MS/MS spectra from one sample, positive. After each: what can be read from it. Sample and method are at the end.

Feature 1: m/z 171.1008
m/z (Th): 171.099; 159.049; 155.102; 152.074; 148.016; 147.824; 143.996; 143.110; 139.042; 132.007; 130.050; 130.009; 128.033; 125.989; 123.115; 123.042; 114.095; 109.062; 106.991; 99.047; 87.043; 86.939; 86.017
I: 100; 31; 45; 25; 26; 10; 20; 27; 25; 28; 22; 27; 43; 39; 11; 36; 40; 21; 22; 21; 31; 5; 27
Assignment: By mass alone: 87.043 C4H7O2+. RT = 143 s

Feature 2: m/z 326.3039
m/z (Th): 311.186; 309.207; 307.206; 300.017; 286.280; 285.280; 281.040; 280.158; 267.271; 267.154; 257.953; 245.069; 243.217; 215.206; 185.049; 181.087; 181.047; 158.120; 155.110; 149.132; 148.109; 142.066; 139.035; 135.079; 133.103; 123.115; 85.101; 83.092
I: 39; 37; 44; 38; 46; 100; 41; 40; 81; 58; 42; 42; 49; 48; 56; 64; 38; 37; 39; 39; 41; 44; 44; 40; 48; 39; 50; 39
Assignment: Tentative composition C20H40NO2+. This scan alone may not settle the call. Much of the strong signal is not assigned to this ion. RT = 113 s

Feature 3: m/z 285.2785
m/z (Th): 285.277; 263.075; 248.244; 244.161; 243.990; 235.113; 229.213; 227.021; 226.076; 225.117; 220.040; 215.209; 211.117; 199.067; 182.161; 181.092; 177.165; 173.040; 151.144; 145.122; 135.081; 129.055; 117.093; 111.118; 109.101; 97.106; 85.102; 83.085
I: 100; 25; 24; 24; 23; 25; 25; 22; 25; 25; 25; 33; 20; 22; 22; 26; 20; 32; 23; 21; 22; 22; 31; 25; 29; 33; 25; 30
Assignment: Fragments: 145.122 C8H17O2+, 109.101 C8H13+, 85.102 C6H13+, 83.085 C6H11+. Tentative composition C18H37O2+. Much of the strong signal is not assigned to this ion. RT = 119 s

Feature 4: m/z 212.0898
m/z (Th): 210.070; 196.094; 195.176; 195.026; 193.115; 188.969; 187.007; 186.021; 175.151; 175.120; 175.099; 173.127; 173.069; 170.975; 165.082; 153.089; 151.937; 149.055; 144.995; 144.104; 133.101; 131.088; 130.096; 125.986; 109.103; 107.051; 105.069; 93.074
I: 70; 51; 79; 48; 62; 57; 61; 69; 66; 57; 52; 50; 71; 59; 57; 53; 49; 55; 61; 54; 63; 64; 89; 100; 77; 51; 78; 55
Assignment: Tentative composition C8H15NNaO4+. This ion alone may not settle the call. Much of the strong signal is not assigned to this ion. RT = 129 s

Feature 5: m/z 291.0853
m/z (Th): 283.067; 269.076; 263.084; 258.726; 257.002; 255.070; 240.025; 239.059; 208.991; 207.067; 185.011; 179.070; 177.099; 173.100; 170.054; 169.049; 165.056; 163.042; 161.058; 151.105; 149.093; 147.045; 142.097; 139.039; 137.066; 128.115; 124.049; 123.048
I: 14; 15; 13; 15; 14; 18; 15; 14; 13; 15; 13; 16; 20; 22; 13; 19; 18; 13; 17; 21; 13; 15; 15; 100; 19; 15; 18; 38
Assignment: Tentative composition C15H15O6+. Much of the strong signal is not assigned to this ion. RT = 137 s

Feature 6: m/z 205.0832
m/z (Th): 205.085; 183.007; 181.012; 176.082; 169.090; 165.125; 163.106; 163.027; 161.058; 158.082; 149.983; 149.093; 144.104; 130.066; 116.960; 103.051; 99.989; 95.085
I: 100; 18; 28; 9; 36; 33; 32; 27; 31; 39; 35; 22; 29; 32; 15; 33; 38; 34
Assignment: By mass alone: 158.082 C7H12NO3+, 95.085 C7H11+. RT = 123 s

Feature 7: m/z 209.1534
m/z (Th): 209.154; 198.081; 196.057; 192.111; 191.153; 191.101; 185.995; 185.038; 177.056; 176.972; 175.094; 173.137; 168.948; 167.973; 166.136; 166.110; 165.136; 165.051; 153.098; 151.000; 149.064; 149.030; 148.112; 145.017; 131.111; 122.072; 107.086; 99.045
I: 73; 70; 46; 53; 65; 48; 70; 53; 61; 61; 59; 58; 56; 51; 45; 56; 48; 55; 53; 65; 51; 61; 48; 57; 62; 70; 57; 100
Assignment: Tentative composition C13H21O2+. Much of the strong signal is not assigned to this ion. RT = 138 s

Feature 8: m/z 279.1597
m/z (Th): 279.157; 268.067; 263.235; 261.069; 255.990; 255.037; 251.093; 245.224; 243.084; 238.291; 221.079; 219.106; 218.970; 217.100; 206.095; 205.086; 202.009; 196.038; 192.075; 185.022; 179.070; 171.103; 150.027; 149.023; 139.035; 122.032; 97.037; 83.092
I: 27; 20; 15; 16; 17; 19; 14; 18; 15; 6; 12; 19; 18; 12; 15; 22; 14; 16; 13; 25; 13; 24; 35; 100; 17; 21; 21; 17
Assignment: Tentatively Dibutyl phthalate, CCCCOC(=O)c1ccccc1C(=O)OCCCC or a related isomer (C16H22O4, [M+H]+). Much of the strong signal is not assigned to this ion. RT = 139 s

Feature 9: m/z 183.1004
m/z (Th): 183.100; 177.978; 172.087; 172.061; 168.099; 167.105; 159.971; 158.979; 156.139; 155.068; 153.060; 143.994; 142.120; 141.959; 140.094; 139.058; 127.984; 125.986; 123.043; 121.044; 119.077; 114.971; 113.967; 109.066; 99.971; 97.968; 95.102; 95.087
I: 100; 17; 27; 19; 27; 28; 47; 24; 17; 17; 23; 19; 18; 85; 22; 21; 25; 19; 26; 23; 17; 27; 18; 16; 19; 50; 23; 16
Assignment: Tentative composition C8H16NaO3+. This scan alone may not settle the call. Much of the strong signal is not assigned to this ion. RT = 117 s

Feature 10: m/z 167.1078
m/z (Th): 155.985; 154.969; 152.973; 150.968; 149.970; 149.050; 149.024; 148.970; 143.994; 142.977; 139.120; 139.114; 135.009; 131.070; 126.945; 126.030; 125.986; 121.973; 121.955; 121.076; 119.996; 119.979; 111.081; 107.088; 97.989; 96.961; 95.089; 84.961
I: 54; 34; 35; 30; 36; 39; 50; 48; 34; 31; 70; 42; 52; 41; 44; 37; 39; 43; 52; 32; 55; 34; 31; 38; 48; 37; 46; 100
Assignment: Tentative composition C10H15O2+. This scan alone may not settle the call. Much of the strong signal is not assigned to this ion. RT = 141 s

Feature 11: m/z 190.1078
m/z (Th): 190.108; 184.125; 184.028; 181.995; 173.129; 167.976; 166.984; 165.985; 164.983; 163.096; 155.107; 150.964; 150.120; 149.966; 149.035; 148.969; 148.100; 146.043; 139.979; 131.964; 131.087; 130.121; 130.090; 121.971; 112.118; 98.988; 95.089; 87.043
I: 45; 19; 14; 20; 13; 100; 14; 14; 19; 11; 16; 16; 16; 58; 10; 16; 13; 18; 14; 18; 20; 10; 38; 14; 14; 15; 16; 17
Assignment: Peaks explained: 163.096 C7H15O4+, 87.043 C4H7O2+. Tentative composition C8H16NO4+. Much of the strong signal is not assigned to this ion. RT = 132 s

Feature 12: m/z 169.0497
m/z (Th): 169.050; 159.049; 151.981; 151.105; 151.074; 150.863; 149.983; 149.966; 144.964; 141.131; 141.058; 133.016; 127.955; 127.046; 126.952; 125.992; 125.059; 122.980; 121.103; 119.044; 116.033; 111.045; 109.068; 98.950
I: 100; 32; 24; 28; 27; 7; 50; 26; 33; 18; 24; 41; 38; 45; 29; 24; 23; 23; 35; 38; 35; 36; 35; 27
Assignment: The ion is C8H9O4+. This scan alone may not settle the call. Much of the strong signal is not assigned to this ion. RT = 142 s

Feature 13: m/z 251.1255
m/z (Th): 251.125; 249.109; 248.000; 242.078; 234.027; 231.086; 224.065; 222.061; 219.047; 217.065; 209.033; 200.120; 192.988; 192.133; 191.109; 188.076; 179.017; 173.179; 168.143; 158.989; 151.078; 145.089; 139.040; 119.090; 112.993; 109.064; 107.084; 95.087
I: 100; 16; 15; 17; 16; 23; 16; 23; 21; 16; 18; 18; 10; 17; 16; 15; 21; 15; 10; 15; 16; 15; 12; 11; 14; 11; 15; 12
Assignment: Tentative composition C12H20NaO4+. This scan alone may not settle the call. Much of the strong signal is not assigned to this ion. RT = 132 s

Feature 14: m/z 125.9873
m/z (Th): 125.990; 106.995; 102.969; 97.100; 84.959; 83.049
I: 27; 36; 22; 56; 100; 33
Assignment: Tentative composition C3H6Cl2N+. This scan alone may not settle the call. RT = 140 s

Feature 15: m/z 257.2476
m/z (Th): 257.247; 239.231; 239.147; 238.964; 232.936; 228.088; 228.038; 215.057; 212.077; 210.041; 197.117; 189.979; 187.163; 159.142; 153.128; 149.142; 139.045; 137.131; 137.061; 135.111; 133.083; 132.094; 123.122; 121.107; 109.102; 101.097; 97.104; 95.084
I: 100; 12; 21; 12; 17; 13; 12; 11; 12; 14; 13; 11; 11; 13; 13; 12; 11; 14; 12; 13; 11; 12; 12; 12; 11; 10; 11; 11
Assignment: Tentative composition C16H33O2+. Much of the strong signal is not assigned to this ion. RT = 118 s

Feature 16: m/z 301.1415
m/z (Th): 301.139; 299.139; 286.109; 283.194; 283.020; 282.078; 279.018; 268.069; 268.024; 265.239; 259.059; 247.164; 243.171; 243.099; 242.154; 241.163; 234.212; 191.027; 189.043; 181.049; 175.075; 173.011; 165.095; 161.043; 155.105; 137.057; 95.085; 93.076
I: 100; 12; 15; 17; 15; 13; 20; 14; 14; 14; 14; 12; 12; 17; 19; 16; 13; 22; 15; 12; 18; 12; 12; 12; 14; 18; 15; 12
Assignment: By mass alone: 95.085 C7H11+. RT = 122 s

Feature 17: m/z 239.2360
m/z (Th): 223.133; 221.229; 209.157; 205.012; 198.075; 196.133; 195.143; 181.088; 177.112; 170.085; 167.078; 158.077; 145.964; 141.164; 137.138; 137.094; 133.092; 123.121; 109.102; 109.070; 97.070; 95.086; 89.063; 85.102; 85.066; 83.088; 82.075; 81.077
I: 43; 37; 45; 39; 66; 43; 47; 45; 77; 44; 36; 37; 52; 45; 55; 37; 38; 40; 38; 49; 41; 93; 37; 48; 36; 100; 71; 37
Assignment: The ion is C16H31O+. This scan alone may not settle the call. Much of the strong signal is not assigned to this ion. RT = 123 s

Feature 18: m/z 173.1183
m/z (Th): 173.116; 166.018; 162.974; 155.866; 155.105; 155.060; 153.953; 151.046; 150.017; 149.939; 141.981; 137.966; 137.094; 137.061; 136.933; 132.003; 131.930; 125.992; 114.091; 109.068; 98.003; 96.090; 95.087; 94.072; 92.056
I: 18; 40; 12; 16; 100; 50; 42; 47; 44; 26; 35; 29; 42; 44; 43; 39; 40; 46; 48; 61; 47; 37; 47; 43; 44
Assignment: Tentative composition C9H17O3+. This scan alone may not settle the call. Much of the strong signal is not assigned to this ion. RT = 117 s

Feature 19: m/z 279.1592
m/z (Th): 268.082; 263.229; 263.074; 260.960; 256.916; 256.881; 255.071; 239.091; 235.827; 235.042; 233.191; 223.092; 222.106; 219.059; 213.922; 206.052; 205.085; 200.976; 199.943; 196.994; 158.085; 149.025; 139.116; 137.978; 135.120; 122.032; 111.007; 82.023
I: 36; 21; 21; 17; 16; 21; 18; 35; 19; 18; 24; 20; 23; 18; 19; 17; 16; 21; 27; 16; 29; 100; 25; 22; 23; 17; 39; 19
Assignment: Main product ions: 205.085 C12H13O3+, 111.007 C5H3O3+. Tentative composition C16H23O4+. Much of the strong signal is not assigned to this ion. RT = 117 s

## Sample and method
Organism or sample type: Homo sapiens
Instrument: maXis
Preparation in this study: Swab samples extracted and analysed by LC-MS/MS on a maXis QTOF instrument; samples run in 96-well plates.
Material: skin of right hand
Dataset: Amazon skin and environmental samples
MassIVE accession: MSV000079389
